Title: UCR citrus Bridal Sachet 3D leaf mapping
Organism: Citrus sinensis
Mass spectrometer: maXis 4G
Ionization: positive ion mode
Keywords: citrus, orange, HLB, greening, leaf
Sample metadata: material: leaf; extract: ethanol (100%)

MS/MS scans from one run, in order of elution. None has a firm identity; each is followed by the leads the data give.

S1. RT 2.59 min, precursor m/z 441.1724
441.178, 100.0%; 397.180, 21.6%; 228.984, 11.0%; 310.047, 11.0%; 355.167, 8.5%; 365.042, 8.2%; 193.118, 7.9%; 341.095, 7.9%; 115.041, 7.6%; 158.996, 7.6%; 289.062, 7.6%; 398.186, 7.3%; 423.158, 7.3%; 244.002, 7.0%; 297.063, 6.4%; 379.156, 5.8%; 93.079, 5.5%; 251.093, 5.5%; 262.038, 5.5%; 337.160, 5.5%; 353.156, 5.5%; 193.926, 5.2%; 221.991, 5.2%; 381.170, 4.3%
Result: Precursor loses H2O to 423.158, CO2 to 397.180.

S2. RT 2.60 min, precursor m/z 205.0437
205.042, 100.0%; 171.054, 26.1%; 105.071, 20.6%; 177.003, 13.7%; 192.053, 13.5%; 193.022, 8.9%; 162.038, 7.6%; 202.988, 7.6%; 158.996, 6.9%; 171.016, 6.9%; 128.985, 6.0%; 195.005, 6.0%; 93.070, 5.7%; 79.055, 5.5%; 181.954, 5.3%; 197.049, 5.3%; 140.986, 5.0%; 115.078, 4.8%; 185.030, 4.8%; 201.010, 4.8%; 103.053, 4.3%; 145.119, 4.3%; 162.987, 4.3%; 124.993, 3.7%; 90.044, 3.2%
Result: Precursor loses HNCO to 162.038.

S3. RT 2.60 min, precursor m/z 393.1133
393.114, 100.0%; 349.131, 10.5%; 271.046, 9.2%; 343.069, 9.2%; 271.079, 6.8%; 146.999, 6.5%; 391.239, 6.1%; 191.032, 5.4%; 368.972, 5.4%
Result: Ion formula probably C17H22NaO9+. Another ion of the same compound would help confirm this.

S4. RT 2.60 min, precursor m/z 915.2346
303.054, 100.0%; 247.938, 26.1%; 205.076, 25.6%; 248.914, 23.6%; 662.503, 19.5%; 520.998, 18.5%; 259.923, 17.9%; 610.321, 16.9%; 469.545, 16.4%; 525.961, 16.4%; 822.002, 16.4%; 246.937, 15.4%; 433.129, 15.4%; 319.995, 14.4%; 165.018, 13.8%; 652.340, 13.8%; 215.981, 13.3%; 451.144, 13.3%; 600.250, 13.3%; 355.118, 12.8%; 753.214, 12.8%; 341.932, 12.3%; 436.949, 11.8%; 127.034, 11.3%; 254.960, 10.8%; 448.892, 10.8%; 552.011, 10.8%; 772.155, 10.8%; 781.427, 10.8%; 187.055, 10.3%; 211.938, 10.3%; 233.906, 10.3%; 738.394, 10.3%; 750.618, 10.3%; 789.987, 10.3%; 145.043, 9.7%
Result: Ion formula probably C39H47O25+. A better scan would help confirm this. Much of the strong signal is not assigned to this ion.

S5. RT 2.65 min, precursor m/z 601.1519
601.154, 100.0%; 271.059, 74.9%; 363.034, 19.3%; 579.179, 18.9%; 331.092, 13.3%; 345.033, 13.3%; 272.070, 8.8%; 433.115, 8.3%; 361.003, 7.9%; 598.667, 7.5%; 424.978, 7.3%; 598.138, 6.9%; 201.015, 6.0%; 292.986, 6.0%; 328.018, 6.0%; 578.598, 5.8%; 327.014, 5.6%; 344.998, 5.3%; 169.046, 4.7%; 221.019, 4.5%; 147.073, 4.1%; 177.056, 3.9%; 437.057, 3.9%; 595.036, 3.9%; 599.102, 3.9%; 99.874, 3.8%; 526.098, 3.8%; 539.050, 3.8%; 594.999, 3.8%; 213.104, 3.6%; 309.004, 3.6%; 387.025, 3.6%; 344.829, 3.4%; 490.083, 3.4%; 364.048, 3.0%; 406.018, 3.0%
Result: Ion formula probably C27H30NaO14+.
Assigned peaks: m/z 601.154 C27H30NaO14+ precursor | m/z 433.115 C21H21O10+ loss of C6H9NaO4 | m/z 345.033 C18H10NaO6+ | m/z 331.092 C19H16NaO4+ | m/z 271.059 C15H11O5+ | m/z 201.015 C9H6NaO4+ | m/z 169.046 C6H10NaO4+

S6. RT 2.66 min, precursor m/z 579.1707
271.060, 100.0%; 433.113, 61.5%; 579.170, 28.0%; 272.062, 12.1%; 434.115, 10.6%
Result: [M+H]+ of C27H30O14; a weak lead is Isorhoifolin, CC1OC(OCC2OC(Oc3cc(O)c4c(=O)cc(-c5ccc(O)cc5)oc4c3)C(O)C(O)C2O)C(O)C(O)C1O or something close to it.
Ranked candidates for C27H30O14 [M+H]+: Isorhoifolin, CC1OC(OCC2OC(Oc3cc(O)c4c(=O)cc(-c5ccc(O)cc5)oc4c3)C(O)C(O)C2O)C(O)C(O)C1O: 0.68 | something else: 0.32
Assigned peaks: m/z 579.170 C27H31O14+ precursor | m/z 433.113 C21H21O10+ loss of C6H10O4 | m/z 271.060 C15H11O5+

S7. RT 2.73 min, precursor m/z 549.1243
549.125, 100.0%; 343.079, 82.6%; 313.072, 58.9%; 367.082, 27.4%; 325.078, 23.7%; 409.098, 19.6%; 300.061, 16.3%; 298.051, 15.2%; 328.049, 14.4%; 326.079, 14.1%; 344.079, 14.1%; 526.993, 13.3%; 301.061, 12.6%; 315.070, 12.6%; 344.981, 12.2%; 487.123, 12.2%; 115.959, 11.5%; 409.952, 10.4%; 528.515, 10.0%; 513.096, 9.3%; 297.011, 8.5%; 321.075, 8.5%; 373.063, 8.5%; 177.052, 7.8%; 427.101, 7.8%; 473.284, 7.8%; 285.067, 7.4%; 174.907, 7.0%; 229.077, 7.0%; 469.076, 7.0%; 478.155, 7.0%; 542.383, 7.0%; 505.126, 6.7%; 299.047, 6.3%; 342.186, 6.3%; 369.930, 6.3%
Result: Ion formula probably C25H25O14+.
Assigned peaks: m/z 549.125 C25H25O14+ precursor | m/z 513.096 C25H21O12+ loss of 2 H2O | m/z 487.123 C24H23O11+ loss of CH2O3 | m/z 469.076 C23H17O11+ loss of C2H8O3 | m/z 427.101 C22H19O9+ loss of C3H6O5 | m/z 373.063 C11H17O14+ loss of C14H8 | m/z 343.079 C18H15O7+ | m/z 325.078 C11H17O11+ | m/z 321.075 C19H13O5+ | m/z 315.070 C13H15O9+ | m/z 313.072 C17H13O6+

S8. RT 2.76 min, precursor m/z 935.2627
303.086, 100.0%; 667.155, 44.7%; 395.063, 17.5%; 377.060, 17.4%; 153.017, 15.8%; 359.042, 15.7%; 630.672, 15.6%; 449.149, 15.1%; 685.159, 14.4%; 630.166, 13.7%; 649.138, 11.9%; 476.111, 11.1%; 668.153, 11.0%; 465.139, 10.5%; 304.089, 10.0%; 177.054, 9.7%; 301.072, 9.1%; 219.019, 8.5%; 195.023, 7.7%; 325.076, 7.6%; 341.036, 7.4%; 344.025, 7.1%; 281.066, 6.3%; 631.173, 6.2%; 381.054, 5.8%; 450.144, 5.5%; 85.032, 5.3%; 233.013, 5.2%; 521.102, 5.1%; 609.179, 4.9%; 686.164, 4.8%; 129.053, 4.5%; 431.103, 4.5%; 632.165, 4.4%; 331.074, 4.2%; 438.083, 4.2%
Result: C39H51O26+; most likely C39H50O26 as [M+H]+. No structure assigned.
Assigned peaks: m/z 667.155 C22H35O23+ | m/z 631.173 C23H35O20+ | m/z 609.179 C28H33O15+ | m/z 521.102 C16H25O19+ | m/z 359.042 C10H15O14+ | m/z 325.076 C11H17O11+ | m/z 303.086 C16H15O6+ | m/z 301.072 C16H13O6+ | m/z 281.066 C13H13O7+ | m/z 233.013 C4H9O11+ | m/z 177.054 C10H9O3+ | m/z 153.017 C7H5O4+ | m/z 129.053 C6H9O3+

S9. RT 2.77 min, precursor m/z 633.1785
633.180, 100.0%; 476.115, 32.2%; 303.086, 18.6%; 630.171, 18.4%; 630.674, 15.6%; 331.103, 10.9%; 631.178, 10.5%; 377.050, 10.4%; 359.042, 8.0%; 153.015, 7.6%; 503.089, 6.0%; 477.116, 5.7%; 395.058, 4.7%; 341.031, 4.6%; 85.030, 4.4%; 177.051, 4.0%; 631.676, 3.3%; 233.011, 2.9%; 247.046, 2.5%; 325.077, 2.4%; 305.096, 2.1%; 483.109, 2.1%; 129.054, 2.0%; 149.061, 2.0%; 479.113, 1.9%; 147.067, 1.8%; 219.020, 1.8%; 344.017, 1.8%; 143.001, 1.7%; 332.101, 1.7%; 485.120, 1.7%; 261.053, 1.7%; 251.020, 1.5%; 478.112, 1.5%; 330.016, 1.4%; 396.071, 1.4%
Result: [M+Na]+ of C28H34O15; probably COc1cc(C2CC(=O)c3c(O)cc(OC4OC(CO)C(O)C(O)C4OC4OC(C)C(O)C(O)C4O)cc3O2)ccc1O or a near isomer.
Ranked candidates for C28H34O15 [M+Na]+: Hesperidin, COc1ccc(C2CC(=O)c3c(O)cc(OC4OC(COC5OC(C)C(O)C(O)C5O)C(O)C(O)C4O)cc3O2)cc1O: 0.30 | Neohesperidin, COc1ccc(C2CC(=O)c3c(O)cc(OC4OC(CO)C(O)C(O)C4OC4OC(C)C(O)C(O)C4O)cc3O2)cc1O: 0.09 | Clematin, COc1cc(C2CC(=O)c3c(O)cc(OC4OC(COC5OC(C)C(O)C(O)C5O)C(O)C(O)C4O)cc3O2)ccc1O: 0.07 | COc1cc(C2CC(=O)c3c(O)cc(OC4OC(CO)C(O)C(O)C4OC4OC(C)C(O)C(O)C4O)cc3O2)ccc1O: 0.05 | COc1ccc(C=CC(=O)c2c(O)cc(OC3OC(CO)C(O)C(O)C3OC3OC(C)C(O)C(O)C3O)cc2O)cc1O: 0.04 | something else: 0.45
Assigned peaks: m/z 331.103 C14H19O9+ | m/z 325.077 C11H17O11+ | m/z 247.046 C9H11O8+ | m/z 233.011 C4H9O11+ | m/z 177.051 C8H10NaO3+ | m/z 153.015 C5H6NaO4+ | m/z 149.061 C9H9O2+ | m/z 129.054 C6H9O3+

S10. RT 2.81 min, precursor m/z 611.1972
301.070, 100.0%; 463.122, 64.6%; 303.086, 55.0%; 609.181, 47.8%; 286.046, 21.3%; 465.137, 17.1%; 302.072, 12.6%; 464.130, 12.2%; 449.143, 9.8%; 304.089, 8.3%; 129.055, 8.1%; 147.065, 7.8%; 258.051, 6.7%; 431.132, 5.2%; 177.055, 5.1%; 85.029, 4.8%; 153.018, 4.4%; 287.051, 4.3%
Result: [M+H]+ of C28H34O15; probably Hesperidin, COc1ccc(C2CC(=O)c3c(O)cc(OC4OC(COC5OC(C)C(O)C(O)C5O)C(O)C(O)C4O)cc3O2)cc1O or a near isomer. Likely class: Flavonoids.
Ranked candidates for C28H34O15 [M+H]+: Hesperidin, COc1ccc(C2CC(=O)c3c(O)cc(OC4OC(COC5OC(C)C(O)C(O)C5O)C(O)C(O)C4O)cc3O2)cc1O: 0.35 | Neohesperidin, COc1ccc(C2CC(=O)c3c(O)cc(OC4OC(CO)C(O)C(O)C4OC4OC(C)C(O)C(O)C4O)cc3O2)cc1O: 0.04 | Clematin, COc1cc(C2CC(=O)c3c(O)cc(OC4OC(COC5OC(C)C(O)C(O)C5O)C(O)C(O)C4O)cc3O2)ccc1O: 0.04 | COc1ccc(C=CC(=O)c2c(O)cc(OC3OC(CO)C(O)C(O)C3OC3OC(C)C(O)C(O)C3O)cc2O)cc1O: 0.04 | something else: 0.53
Assigned peaks: m/z 465.137 C22H25O11+ loss of C6H10O4 | m/z 463.122 C22H23O11+ loss of C6H12O4 | m/z 449.143 C22H25O10+ loss of C6H10O5 | m/z 431.132 C22H23O9+ loss of C6H12O6 | m/z 303.086 C16H15O6+ | m/z 301.070 C16H13O6+ | m/z 177.055 C10H9O3+ | m/z 153.018 C7H5O4+ | m/z 147.065 C6H11O4+ | m/z 129.055 C6H9O3+ | m/z 85.029 C4H5O2+

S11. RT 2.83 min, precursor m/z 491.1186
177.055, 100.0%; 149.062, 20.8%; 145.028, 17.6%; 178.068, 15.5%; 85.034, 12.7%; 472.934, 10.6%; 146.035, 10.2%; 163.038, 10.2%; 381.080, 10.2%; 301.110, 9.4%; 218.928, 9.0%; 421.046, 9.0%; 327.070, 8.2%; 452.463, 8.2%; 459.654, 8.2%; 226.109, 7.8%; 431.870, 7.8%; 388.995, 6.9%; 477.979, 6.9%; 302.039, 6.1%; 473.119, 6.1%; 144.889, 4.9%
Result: Ion formula probably C23H23O12+. A better scan would help confirm this.
Assigned peaks: m/z 381.080 C17H17O10+ loss of C6H6O2 | m/z 327.070 C14H15O9+ loss of C9H8O3 | m/z 177.055 C10H9O3+ | m/z 163.038 C9H7O3+ | m/z 145.028 C9H5O2+

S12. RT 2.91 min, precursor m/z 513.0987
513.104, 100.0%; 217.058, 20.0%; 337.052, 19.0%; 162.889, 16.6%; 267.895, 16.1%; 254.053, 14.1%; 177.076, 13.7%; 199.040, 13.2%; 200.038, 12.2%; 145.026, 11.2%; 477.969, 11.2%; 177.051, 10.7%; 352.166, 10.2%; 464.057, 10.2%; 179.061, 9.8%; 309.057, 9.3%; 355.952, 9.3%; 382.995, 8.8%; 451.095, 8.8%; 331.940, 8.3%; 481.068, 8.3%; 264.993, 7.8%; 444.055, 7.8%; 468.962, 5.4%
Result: Ion formula probably C23H22NaO12+. A better scan would help confirm this.

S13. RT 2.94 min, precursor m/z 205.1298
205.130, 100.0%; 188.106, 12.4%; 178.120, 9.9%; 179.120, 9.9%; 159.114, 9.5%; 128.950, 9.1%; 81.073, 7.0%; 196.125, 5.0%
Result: Composition C10H18N2NaO+; not identified further. A better scan would help confirm this.

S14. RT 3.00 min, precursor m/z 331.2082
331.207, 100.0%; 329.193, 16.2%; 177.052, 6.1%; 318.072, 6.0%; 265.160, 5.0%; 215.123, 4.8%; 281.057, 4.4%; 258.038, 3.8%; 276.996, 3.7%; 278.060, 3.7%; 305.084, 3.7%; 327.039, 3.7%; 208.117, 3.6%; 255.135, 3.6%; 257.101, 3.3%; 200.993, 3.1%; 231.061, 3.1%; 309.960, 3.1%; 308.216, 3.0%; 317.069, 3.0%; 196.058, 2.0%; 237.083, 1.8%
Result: Ion formula probably C15H32NaO6+. Another ion of the same compound would help confirm this.

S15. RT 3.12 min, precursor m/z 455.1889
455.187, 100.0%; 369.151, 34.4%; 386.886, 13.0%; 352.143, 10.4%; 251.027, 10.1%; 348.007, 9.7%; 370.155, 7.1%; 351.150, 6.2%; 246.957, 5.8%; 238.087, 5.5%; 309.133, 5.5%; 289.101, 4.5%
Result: Ion formula probably C20H32NaO10+. A better scan would help confirm this.

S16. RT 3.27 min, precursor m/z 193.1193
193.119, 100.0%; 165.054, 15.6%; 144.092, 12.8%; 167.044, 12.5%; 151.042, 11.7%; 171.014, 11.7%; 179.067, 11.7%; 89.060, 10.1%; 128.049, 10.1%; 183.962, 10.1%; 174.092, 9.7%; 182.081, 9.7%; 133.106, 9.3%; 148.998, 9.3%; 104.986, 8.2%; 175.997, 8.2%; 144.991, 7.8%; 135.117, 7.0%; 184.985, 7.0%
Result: Composition C10H18NaO2+; not identified further. Another ion of the same compound would help confirm this.
